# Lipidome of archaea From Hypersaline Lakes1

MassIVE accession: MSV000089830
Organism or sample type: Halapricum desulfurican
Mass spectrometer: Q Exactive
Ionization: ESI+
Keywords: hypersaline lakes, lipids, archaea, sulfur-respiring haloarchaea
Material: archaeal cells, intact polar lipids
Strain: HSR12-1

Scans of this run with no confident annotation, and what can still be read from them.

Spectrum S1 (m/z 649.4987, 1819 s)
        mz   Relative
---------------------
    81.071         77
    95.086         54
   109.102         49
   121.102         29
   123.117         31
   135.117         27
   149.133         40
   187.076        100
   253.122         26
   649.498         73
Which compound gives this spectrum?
[M+H]+ of C46H64O2; a weak lead is menaquinone-7, CC(C)=CCCC(C)=CCCC(C)=CCCC(C)=CCCC(C)=CCCC(C)=CCCC(C)=CCC1=C(C)C(=O)c2ccccc2C1=O or something close to it. Class: Prenol lipids. Estimated probability 0.52.
Possible structures for C46H64O2 [M+H]+ (probability): 0.42 menaquinone-7, CC(C)=CCCC(C)=CCCC(C)=CCCC(C)=CCCC(C)=CCCC(C)=CCCC(C)=CCC1=C(C)C(=O)c2ccccc2C1=O; 0.05 CC=C(CCC=C(C)CCC=C(C)CCC=C(C)CCC=C(C)CCC=C(C)CCC=C(C)C)CC1=C(C)C(=O)c2ccccc2C1=O; 0.05 CC(C)=CCCC(C)=CCCC(C)=CCCC(C)=CC(CC=C(C)CCC=C(C)CCC=C(C)C)C1=C(C)C(=O)c2ccccc2C1=O; 0.48 none of these
Fragment ions: 81.071 C6H9+; 95.086 C7H11+; 109.102 C8H13+; 121.102 C9H13+; 123.117 C9H15+; 135.117 C10H15+; 149.133 C11H17+; 187.076 C12H11O2+; 649.498 precursor

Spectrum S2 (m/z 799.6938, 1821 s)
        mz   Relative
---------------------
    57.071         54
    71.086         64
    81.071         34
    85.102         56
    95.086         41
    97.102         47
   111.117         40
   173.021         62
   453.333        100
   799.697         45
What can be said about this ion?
Low-mass fragments fit 111.117 C8H15+, 97.102 C7H13+, 95.086 C7H11+, 85.102 C6H13+, 81.071 C6H9+. No formula scored well. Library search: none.

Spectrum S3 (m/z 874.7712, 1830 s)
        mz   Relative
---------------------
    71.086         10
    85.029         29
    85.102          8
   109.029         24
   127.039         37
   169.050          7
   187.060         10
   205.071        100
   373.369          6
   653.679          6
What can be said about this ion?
Low-mass fragments fit 127.039 C6H7O3+, 109.029 C6H5O2+, 85.102 C6H13+, 85.029 C4H5O2+, 71.086 C5H11+. No formula scored well. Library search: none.
